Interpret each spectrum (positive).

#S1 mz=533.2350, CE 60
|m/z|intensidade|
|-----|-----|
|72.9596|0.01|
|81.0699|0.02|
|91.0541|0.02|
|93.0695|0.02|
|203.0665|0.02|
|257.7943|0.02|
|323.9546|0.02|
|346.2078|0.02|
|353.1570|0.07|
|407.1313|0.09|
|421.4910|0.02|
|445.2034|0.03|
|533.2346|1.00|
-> Tentative composition C26H38NaO10+. RT 7.9 min.
Annotated peaks: 533.2346: precursor; 445.2034: C19H34NaO10+ loss of C7H4; 407.1313: C18H24NaO9+; 353.1570: C16H26NaO7+; 93.0695: C7H9+; 91.0541: C7H7+; 81.0699: C6H9+

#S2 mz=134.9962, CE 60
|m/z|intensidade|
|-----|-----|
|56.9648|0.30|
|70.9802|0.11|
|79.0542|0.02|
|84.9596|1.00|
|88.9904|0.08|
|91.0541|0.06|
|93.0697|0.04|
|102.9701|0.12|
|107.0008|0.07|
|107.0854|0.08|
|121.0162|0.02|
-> Likely calcium adduct ion: CaC2H7O4+. RT 8.0 min.

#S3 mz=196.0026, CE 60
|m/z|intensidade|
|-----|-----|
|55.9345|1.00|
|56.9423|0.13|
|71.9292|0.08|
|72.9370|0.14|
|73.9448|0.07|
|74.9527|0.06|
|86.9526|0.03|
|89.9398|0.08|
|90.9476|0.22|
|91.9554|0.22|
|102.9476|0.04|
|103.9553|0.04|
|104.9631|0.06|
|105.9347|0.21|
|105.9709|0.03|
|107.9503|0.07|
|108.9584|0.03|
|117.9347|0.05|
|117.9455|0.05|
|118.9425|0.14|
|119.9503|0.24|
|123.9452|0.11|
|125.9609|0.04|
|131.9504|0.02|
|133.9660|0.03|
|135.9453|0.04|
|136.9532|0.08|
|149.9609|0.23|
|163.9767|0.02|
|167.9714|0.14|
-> Reads as inorganic or metal-containing ion. RT 7.9 min.

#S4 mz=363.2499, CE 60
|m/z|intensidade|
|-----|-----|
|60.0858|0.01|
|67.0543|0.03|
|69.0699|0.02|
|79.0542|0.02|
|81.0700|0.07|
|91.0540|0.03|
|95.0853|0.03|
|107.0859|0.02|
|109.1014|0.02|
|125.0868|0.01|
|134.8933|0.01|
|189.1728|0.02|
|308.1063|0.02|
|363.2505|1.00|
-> Tentative formulas, best first: C20H36NaO4+ (69% of fragment height); C20H34F3O2+ (69% of fragment height). If right, neutral C20H36O4, [M+Na]+. Under C20H36NaO4+: assigned ions: 109.1014 C8H13+, 107.0859 C8H11+, 95.0853 C7H11+, 91.0540 C7H7+, 81.0700 C6H9+, 79.0542 C6H7+, 69.0699 C5H9+, 67.0543 C5H7+. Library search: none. RT 8.0 min.

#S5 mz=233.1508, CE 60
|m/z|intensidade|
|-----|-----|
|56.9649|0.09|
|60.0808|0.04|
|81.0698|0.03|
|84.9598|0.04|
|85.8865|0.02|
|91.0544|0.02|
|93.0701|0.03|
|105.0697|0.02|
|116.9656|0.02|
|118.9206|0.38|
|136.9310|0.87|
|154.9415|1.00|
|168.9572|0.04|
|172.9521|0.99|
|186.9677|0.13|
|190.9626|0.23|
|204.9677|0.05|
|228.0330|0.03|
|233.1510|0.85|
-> The ion is C13H22NaO2+. Another ion of the same compound would help confirm this. Some main peaks are unassigned, so the spectrum may be mixed. RT 8.0 min.

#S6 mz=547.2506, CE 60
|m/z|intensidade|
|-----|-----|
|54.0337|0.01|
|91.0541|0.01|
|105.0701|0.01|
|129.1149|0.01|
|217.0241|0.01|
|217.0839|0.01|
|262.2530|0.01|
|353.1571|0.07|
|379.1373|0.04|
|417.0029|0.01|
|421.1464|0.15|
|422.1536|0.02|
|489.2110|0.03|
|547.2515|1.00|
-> Tentative composition C27H40NaO10+. RT 8.0 min.
Annotated peaks: 547.2515: precursor; 422.1536: C19H27NaO9+•; 421.1464: C19H26NaO9+; 379.1373: C19H23O8+; 353.1571: C16H26NaO7+; 217.0839: C11H14NaO3+; 105.0701: C8H9+; 91.0541: C7H7+

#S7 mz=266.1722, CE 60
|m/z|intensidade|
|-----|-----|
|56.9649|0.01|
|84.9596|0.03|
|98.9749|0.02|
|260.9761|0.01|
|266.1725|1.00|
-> The ion is C13H25NNaO3+. Another ion of the same compound would help confirm this. RT 7.9 min.

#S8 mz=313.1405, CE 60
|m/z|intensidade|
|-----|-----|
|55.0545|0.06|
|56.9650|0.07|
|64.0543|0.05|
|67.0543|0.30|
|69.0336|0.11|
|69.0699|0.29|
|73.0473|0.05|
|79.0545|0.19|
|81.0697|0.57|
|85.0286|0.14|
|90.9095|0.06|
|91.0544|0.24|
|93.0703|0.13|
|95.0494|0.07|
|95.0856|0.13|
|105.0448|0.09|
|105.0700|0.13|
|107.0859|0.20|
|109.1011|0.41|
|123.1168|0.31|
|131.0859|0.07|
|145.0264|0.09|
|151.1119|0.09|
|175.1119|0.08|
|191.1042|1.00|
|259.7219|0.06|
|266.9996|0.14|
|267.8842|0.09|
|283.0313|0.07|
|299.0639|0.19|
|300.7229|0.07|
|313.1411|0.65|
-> By mass alone: 151.1119 C10H15O+, 131.0859 C10H11+, 123.1168 C9H15+, 109.1011 C8H13+, 107.0859 C8H11+, 105.0700 C8H9+, 105.0448 C6H5N2+, 95.0856 C7H11+, 95.0494 C6H7O+, 93.0703 C7H9+, 91.0544 C7H7+, 85.0286 C4H5O2+, 81.0697 C6H9+, 79.0545 C6H7+, 69.0699 C5H9+, 69.0336 C4H5O+, 67.0543 C5H7+, 55.0545 C4H7+. Commonly read as 91.0544 (benzyl or tropylium), though other structures fit. Tentative formulas, best first: C15H17N6O2+ (85% of fragment height); C17H22NaO4+ (81% of fragment height). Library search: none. RT 8.0 min.

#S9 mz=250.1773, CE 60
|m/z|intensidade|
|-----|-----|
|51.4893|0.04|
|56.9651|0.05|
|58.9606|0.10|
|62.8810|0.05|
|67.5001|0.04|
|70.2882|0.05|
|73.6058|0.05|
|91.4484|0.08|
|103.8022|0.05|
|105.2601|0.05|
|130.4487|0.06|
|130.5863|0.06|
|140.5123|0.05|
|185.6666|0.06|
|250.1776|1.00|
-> The ion is C13H25NNaO2+. Another ion of the same compound would help confirm this. RT 8.0 min.

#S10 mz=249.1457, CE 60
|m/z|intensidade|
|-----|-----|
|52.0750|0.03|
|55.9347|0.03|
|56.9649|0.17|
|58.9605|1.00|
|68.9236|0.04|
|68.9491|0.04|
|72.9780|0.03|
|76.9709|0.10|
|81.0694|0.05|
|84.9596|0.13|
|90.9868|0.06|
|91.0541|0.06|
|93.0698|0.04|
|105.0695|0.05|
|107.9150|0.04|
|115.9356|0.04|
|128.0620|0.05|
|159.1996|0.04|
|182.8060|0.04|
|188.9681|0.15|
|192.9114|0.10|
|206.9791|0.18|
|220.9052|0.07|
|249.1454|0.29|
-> The ion is C13H22NaO3+. Another ion of the same compound would help confirm this. Some main peaks are unassigned, so the spectrum may be mixed. RT 8.0 min.

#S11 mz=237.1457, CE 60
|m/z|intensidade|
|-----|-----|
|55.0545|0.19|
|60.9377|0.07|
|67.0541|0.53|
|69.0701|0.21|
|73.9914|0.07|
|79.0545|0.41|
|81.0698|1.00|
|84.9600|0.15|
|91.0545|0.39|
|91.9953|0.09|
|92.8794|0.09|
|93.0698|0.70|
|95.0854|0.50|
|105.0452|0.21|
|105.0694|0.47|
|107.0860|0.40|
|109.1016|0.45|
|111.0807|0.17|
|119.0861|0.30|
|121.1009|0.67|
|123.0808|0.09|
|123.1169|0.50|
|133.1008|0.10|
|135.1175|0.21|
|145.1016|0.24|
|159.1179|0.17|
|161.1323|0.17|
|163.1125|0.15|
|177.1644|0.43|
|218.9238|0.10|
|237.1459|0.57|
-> Ion C12H22NaO3+, likely [M+Na]+ of C12H22O3; structure open. RT 8.0 min.
Annotated peaks: 237.1459: precursor; 163.1125: C11H15O+ loss of CH7NaO2; 161.1323: C12H17+ loss of H5NaO3; 145.1016: C11H13+ loss of CH9NaO3; 135.1175: C10H15+; 133.1008: C10H13+; 123.1169: C9H15+; 123.0808: C8H11O+; 121.1009: C9H13+; 119.0861: C9H11+; 111.0807: C7H11O+; 109.1016: C8H13+; 107.0860: C8H11+; 105.0694: C8H9+; 95.0854: C7H11+; 93.0698: C7H9+; 91.0545: C7H7+; 81.0698: C6H9+; 79.0545: C6H7+; 69.0701: C5H9+; 67.0541: C5H7+; 55.0545: C4H7+

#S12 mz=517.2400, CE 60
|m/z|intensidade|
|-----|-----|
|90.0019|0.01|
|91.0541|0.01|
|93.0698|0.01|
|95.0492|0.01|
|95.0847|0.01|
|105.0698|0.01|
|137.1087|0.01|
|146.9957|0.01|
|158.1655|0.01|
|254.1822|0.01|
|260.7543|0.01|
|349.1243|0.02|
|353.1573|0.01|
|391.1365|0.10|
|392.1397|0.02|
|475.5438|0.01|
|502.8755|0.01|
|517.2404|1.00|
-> Tentative composition C26H38NaO9+. RT 8.0 min.
Annotated peaks: 517.2404: precursor; 391.1365: C18H24NaO8+; 353.1573: C16H26NaO7+; 105.0698: C8H9+; 95.0847: C7H11+; 95.0492: C6H7O+; 93.0698: C7H9+; 91.0541: C7H7+

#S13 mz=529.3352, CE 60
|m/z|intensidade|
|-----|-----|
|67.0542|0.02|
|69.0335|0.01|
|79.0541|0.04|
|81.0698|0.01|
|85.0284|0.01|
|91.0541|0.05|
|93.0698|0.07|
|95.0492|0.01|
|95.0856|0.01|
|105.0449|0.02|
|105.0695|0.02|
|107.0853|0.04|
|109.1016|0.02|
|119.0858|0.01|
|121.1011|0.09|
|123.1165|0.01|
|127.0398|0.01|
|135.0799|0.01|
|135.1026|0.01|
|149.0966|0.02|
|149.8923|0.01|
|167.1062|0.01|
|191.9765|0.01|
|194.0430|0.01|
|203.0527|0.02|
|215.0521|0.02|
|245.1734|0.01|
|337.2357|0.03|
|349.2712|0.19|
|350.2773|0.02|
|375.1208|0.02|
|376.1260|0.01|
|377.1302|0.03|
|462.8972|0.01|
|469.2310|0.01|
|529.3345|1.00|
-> Losses from the precursor: C6H12O6 to 349.2712. By mass alone: 135.0799 C9H11O+, 123.1165 C9H15+, 121.1011 C9H13+, 107.0853 C8H11+, 105.0695 C8H9+, 105.0449 C6H5N2+, 95.0492 C6H7O+, 93.0698 C7H9+, 91.0541 C7H7+, 81.0698 C6H9+, 79.0541 C6H7+, 69.0335 C4H5O+, 67.0542 C5H7+. Commonly read as 91.0541 (benzyl or tropylium), though other structures fit. No confident formula. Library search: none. RT 7.9 min.

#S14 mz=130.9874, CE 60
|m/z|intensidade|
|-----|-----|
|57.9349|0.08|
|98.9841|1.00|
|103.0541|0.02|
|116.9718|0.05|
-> Reads as inorganic or metal-containing ion. The spectrum may be mixed. RT 7.9 min.

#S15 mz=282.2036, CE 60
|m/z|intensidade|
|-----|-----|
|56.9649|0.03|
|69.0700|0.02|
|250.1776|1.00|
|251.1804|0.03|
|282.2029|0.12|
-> Losses from the precursor: CH4O to 250.1776. Tentative formulas, best first: C14H29NNaO3+ (66% of fragment height). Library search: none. RT 7.9 min.

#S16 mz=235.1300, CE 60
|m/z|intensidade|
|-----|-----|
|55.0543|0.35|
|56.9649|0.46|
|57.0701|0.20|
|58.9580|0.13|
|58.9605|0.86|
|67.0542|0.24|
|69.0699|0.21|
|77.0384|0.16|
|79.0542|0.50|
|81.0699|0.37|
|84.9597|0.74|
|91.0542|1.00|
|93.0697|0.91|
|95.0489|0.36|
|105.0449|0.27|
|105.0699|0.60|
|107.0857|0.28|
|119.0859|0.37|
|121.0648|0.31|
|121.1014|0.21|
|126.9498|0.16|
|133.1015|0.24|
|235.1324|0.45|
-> Tentative composition C12H20NaO3+. The call may need more than this one scan. RT 7.9 min.
Annotated peaks: 235.1324: precursor; 133.1015: C10H13+; 121.1014: C9H13+; 121.0648: C8H9O+; 119.0859: C9H11+; 107.0857: C8H11+; 105.0699: C8H9+; 95.0489: C6H7O+; 93.0697: C7H9+; 91.0542: C7H7+; 81.0699: C6H9+; 79.0542: C6H7+; 77.0384: C6H5+; 69.0699: C5H9+; 67.0542: C5H7+; 57.0701: C4H9+; 55.0543: C4H7+

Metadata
Organism or sample type: Quercus ilex
Acquired on: Thermo Q Exactive Orbitrap
Study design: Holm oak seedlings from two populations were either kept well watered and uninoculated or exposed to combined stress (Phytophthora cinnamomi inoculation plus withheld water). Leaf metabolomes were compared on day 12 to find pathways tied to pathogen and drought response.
Material: leaf
Treatment: control (watered, not inoculated)
Method: positive mode
Time: day 12
This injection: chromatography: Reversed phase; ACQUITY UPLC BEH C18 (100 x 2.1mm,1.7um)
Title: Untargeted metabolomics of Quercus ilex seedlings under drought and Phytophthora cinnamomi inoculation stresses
